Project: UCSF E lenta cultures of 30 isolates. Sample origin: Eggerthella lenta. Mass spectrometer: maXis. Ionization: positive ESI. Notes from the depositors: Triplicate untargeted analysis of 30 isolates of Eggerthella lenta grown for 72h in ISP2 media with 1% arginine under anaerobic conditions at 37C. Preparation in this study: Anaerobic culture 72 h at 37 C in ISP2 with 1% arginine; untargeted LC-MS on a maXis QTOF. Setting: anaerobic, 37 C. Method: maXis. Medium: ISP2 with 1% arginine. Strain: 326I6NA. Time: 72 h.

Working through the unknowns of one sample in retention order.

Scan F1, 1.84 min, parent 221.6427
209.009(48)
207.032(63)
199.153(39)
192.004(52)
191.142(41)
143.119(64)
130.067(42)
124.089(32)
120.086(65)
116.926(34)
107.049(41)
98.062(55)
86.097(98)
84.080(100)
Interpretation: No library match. No confident formula.

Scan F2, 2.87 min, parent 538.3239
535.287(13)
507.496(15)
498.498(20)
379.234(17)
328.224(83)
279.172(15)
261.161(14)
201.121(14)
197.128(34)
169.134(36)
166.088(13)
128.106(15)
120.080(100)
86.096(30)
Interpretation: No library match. No confident formula. Small ions: 120.080 C8H10N+, 86.096 C5H12N+.

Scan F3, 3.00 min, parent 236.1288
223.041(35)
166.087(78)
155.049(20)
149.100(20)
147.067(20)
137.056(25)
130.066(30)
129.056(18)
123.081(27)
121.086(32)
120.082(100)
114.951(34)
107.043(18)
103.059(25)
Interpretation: Ion C13H18NO3+, likely [M+H]+ of C13H17NO3; structure open. Much of the strong signal is not assigned to this ion.
